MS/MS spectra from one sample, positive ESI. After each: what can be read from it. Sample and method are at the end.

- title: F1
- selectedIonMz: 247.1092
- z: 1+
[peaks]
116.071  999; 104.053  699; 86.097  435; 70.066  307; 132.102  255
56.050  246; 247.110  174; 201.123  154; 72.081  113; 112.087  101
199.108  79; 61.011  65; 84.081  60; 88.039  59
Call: Low-mass fragments fit 116.071 C5H10NO2+, 88.039 C3H6NO2+, 84.081 C5H10N+, 72.081 C4H10N+, 70.066 C4H8N+, 56.050 C3H6N+. Commonly read as 70.066 (proline immonium), though other structures fit. No formula scored well. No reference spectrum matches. RT = 53 s

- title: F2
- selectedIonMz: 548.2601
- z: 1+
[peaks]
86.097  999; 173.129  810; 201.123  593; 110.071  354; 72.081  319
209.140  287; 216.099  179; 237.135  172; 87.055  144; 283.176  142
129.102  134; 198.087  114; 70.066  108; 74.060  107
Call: Low-mass fragments fit 110.071 C5H8N3+, 87.055 C3H7N2O+, 86.097 C5H12N+, 74.060 C3H8NO+, 72.081 C4H10N+, 70.066 C4H8N+. Commonly read as 110.071 (histidine immonium), 86.097 (leucine or isoleucine immonium), though other structures fit. Candidate ion formulas, none certain: C27H38N3O9+ 0.12. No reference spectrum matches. RT = 56 s

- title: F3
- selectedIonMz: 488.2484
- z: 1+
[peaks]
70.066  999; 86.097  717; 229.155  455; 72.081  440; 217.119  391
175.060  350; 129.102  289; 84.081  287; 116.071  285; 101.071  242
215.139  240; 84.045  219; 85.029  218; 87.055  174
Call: Low-mass fragments fit 116.071 C5H10NO2+, 101.071 C4H9N2O+, 87.055 C3H7N2O+, 86.097 C5H12N+, 85.029 C4H5O2+, 84.081 C5H10N+, 84.045 C4H6NO+, 72.081 C4H10N+, 70.066 C4H8N+. Commonly read as 86.097 (leucine or isoleucine immonium), 84.081 (lysine or pipecolate immonium), 84.045 (glutamate or glutamine fragment), though other structures fit. No formula scored well. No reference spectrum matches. RT = 54 s

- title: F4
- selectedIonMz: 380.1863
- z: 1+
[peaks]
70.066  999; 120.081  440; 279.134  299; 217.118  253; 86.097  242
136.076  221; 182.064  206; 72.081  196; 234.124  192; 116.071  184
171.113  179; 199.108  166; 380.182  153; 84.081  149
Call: Low-mass fragments fit 136.076 C8H10NO+, 116.071 C5H10NO2+, 86.097 C5H12N+, 84.081 C5H10N+, 72.081 C4H10N+, 70.066 C4H8N+. Commonly read as 136.076 (tyrosine immonium), 86.097 (leucine or isoleucine immonium), 70.066 (proline immonium), though other structures fit. No formula scored well. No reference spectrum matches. RT = 58 s

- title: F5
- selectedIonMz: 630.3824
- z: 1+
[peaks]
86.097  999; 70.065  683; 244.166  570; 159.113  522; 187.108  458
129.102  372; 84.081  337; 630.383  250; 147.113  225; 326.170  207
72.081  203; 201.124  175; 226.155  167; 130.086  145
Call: Ion C28H52N7O9+, likely [M+H]+ of C28H51N7O9; structure open. RT = 68 s.
Fragment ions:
- 630.383: precursor
- 244.166: C11H22N3O3+
- 226.155: C11H20N3O2+
- 201.124: C9H17N2O3+
- 187.108: C8H15N2O3+
- 159.113: C7H15N2O2+
- 147.113: C6H15N2O2+
- 130.086: C6H12NO2+
- 129.102: C6H13N2O+
- 86.097: C5H12N+
- 84.081: C5H10N+
- 72.081: C4H10N+
- 70.065: C4H8N+

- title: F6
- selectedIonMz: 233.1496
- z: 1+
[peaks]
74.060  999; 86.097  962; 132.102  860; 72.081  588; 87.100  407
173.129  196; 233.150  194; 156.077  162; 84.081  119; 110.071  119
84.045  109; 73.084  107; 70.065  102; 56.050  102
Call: Ion C10H21N2O4+, likely [M+H]+ of C10H20N2O4; structure open. Likely class: Carboxylic acids and derivatives. RT = 64 s.
Candidates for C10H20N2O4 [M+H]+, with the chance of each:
- Threonylleucine, CC(C)CC(NC(=O)C(N)C(C)O)C(=O)O 7%
- Thr-Ile, CCC(C)C(NC(=O)C(N)C(C)O)C(=O)O 6%
- other 87%
Fragment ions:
- 233.150: precursor
- 173.129: C8H17N2O2+ (loss of C2H4O2)
- 132.102: C6H14NO2+ (loss of C4H7NO2)
- 86.097: C5H12N+ (loss of C5H9NO4)
- 84.081: C5H10N+ (loss of C5H11NO4)
- 84.045: C4H6NO+ (loss of C6H15NO3)
- 74.060: C3H8NO+ (loss of C7H13NO3)
- 72.081: C4H10N+ (loss of C6H11NO4)
- 70.065: C4H8N+ (loss of C6H13NO4)
- 56.050: C3H6N+ (loss of C7H15NO4)

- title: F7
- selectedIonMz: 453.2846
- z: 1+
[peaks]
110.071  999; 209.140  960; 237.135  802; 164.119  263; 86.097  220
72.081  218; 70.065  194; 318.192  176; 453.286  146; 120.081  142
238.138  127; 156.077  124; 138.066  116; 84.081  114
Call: Ion C21H37N6O5+, likely [M+H]+ of C21H36N6O5; structure open. RT = 72 s.
Candidates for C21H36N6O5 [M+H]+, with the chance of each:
- CC(C)C(NC(=O)C(NC(=O)C(NC(=O)C(N)Cc1cnc[nH]1)C(C)C)C(C)C)C(=O)O (in silico) 16%
- other 84%
Fragment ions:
- 453.286: precursor
- 318.192: C16H24N5O2+ (loss of C5H13NO3)
- 237.135: C11H17N4O2+
- 209.140: C10H17N4O+
- 164.119: C9H14N3+
- 156.077: C6H10N3O2+
- 138.066: C6H8N3O+
- 110.071: C5H8N3+
- 86.097: C5H12N+
- 84.081: C5H10N+
- 72.081: C4H10N+
- 70.065: C4H8N+

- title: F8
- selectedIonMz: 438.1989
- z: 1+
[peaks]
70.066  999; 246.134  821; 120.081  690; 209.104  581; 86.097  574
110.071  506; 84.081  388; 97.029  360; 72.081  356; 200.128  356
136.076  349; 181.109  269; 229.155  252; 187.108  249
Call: Low-mass fragments fit 136.076 C8H10NO+, 110.071 C5H8N3+, 97.029 C5H5O2+, 86.097 C5H12N+, 84.081 C5H10N+, 72.081 C4H10N+, 70.066 C4H8N+. Commonly read as 136.076 (tyrosine immonium), 110.071 (histidine immonium), 86.097 (leucine or isoleucine immonium), though other structures fit. Candidate ion formulas, none certain: C19H28N5O7+ 0.38. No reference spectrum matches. RT = 54 s

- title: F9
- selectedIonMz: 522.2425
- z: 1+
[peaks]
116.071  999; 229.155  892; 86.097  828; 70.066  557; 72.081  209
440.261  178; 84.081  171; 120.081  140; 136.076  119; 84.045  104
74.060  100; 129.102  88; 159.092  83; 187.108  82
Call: Low-mass fragments fit 159.092 C10H11N2+, 116.071 C5H10NO2+, 86.097 C5H12N+, 84.081 C5H10N+, 84.045 C4H6NO+, 74.060 C3H8NO+, 72.081 C4H10N+, 70.066 C4H8N+. Commonly read as 84.081 (lysine or pipecolate immonium), 70.066 (proline immonium), though other structures fit. Candidate ion formulas, none certain: C29H36N3O4S+ 0.09. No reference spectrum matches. RT = 69 s

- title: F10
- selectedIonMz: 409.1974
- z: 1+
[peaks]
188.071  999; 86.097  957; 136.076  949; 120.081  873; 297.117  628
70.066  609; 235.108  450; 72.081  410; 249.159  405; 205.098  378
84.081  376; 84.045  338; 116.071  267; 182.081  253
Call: Low-mass fragments fit 136.076 C8H10NO+, 116.071 C5H10NO2+, 86.097 C5H12N+, 84.081 C5H10N+, 84.045 C4H6NO+, 72.081 C4H10N+, 70.066 C4H8N+. Commonly read as 136.076 (tyrosine immonium), 86.097 (leucine or isoleucine immonium), 84.081 (lysine or pipecolate immonium), though other structures fit. Candidate ion formulas, none certain: C20H29N2O7+ 0.22. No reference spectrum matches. RT = 67 s

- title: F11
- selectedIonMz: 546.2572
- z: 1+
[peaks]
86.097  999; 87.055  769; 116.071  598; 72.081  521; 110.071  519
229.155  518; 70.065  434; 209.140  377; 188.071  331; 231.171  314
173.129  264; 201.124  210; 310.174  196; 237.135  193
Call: Low-mass fragments fit 116.071 C5H10NO2+, 110.071 C5H8N3+, 87.055 C3H7N2O+, 86.097 C5H12N+, 72.081 C4H10N+, 70.065 C4H8N+. Commonly read as 110.071 (histidine immonium), 86.097 (leucine or isoleucine immonium), 70.065 (proline immonium), though other structures fit. No formula scored well. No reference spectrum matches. RT = 59 s

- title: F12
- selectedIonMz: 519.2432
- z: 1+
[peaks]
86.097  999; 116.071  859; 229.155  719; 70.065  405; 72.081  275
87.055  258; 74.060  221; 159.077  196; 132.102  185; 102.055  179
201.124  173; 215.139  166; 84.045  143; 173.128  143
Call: Low-mass fragments fit 159.077 C6H11N2O3+, 116.071 C5H10NO2+, 102.055 C4H8NO2+, 87.055 C3H7N2O+, 86.097 C5H12N+, 84.045 C4H6NO+, 74.060 C3H8NO+, 72.081 C4H10N+, 70.065 C4H8N+. Commonly read as 86.097 (leucine or isoleucine immonium), 70.065 (proline immonium), though other structures fit. No formula scored well. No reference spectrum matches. RT = 68 s

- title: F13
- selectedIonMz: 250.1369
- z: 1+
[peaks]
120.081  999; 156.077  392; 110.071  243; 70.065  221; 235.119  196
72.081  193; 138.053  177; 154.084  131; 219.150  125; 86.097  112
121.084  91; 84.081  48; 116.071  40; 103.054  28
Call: Low-mass fragments fit 110.071 C5H8N3+, 86.097 C5H12N+, 72.081 C4H10N+, 70.065 C4H8N+. Commonly read as 110.071 (histidine immonium), 70.065 (proline immonium), though other structures fit. No formula scored well. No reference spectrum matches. RT = 66 s

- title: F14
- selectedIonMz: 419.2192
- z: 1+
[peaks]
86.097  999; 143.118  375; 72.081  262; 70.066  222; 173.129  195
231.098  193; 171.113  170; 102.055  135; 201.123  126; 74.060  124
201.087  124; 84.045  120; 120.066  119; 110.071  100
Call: Low-mass fragments fit 143.118 C7H15N2O+, 110.071 C5H8N3+, 102.055 C4H8NO2+, 86.097 C5H12N+, 84.045 C4H6NO+, 74.060 C3H8NO+, 72.081 C4H10N+, 70.066 C4H8N+. Commonly read as 86.097 (leucine or isoleucine immonium), 70.066 (proline immonium), though other structures fit. Candidate ion formulas, none certain: C22H31N2O6+ 0.14. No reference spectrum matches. RT = 57 s

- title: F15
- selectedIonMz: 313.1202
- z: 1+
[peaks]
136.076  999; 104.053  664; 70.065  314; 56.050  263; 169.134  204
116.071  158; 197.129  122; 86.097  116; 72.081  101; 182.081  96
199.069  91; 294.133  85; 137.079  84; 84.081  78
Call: Ion C14H21N2O4S+, likely [M+H]+ of C14H20N2O4S; structure open. Likely class: Carboxylic acids and derivatives. RT = 59 s.
Candidates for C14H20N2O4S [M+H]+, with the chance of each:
- Methionyl-tyrosine, CSCCC(N)C(=O)NC(Cc1ccc(O)cc1)C(=O)O 49%
- Tyr-Met, CSCCC(NC(=O)C(N)Cc1ccc(O)cc1)C(=O)O 4%
- other 47%
Fragment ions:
- 197.129: C10H17N2O2+ (loss of C4H4O2S)
- 182.081: C9H12NO3+ (loss of C5H9NOS)
- 169.134: C9H17N2O+ (loss of C5H4O3S)
- 136.076: C8H10NO+ (loss of C6H11NO3S)
- 116.071: C5H10NO2+ (loss of C9H11NO2S)
- 104.053: C4H10NS+
- 86.097: C5H12N+
- 84.081: C5H10N+
- 72.081: C4H10N+
- 70.065: C4H8N+
- 56.050: C3H6N+

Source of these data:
Species: Mus musculus
MS platform: QExactive
Preparation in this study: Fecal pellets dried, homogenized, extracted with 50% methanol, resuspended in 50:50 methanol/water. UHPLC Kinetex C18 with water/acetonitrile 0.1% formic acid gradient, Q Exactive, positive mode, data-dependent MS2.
Time: 1 week
Strain: DBA/2J
Material: feces
Dataset: Mouse Paroxetine administration
Accession: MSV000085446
